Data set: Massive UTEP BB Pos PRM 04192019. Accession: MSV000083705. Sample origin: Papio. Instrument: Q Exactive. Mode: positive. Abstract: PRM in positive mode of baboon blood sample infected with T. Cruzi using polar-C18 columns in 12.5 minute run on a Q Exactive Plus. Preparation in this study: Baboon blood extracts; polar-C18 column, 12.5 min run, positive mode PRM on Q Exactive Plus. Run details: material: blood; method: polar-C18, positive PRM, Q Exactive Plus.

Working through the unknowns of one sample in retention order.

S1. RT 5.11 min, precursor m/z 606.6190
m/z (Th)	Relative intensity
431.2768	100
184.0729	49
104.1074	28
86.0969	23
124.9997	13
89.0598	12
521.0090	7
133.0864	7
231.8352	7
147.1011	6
Fragments with one fitting formula: 104.1074 C5H14NO+, 89.0598 C4H9O2+, 86.0969 C5H12N+.

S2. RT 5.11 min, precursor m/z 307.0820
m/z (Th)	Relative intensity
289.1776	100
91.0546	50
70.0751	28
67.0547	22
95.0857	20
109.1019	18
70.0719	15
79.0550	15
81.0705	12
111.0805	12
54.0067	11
Best ion formula, uncertain: C16H11N4O3+. This spectrum alone may not be enough to confirm it.

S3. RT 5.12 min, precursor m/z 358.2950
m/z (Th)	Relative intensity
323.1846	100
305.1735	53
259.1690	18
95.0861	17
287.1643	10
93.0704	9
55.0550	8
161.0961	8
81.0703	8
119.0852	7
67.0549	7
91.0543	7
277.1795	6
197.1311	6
Best ion formula, uncertain: C20H40NO4+. This scan alone may not settle the call. Some main peaks are unassigned, so the spectrum may be mixed.

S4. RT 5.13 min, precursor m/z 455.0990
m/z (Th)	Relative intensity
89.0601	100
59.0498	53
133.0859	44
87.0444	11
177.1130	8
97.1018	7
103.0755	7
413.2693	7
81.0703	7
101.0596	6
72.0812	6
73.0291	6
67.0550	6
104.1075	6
Fragments with one fitting formula: 104.1075 C5H14NO+, 97.1018 C7H13+, 89.0601 C4H9O2+, 87.0444 C4H7O2+, 81.0703 C6H9+, 73.0291 C3H5O2+, 72.0812 C4H10N+, 67.0550 C5H7+, 59.0498 C3H7O+.

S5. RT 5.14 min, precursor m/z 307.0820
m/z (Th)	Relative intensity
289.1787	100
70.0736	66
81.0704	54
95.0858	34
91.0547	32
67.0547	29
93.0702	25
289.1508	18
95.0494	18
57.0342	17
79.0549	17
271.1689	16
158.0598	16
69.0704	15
Best ion formula, uncertain: C16H11N4O3+. This spectrum alone may not be enough to confirm it.

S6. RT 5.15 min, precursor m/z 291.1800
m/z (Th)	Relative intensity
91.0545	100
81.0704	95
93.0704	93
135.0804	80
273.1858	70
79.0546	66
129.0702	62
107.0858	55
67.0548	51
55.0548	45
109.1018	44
Likely formula C14H26O6 ([M+H]+, ion C14H27O6+). This scan alone may not settle the call. Estimated probability 0.82.
Peaks:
- 135.0804 C9H11O+ (loss of C5H16O5)
- 129.0702 C10H9+ (loss of C4H18O6)
- 109.1018 C8H13+ (loss of C6H14O6)
- 107.0858 C8H11+ (loss of C6H16O6)
- 93.0704 C7H9+ (loss of C7H18O6)
- 91.0545 C7H7+
- 81.0704 C6H9+
- 79.0546 C6H7+
- 67.0548 C5H7+
- 55.0548 C4H7+
Chance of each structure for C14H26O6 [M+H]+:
- 6-[2-(2-butoxyethoxy)ethoxy]-6-oxohexanoic acid, CCCCOCCOCCOC(=O)CCCCC(=O)O, p=0.38
- other, p=0.62

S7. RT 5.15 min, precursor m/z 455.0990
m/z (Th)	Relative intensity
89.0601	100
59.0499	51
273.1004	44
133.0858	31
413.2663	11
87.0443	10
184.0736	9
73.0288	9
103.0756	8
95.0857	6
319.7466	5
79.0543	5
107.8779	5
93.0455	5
Fragments with one fitting formula: 95.0857 C7H11+, 89.0601 C4H9O2+, 87.0443 C4H7O2+, 79.0543 C6H7+, 73.0288 C3H5O2+, 59.0499 C3H7O+.

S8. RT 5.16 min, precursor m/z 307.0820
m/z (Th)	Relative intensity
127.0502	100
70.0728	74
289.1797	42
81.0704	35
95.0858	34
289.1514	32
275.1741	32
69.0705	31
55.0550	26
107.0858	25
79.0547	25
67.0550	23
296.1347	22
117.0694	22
Fragments with one fitting formula: 107.0858 C8H11+, 95.0858 C7H11+, 81.0704 C6H9+, 79.0547 C6H7+, 69.0705 C5H9+, 67.0550 C5H7+, 55.0550 C4H7+.
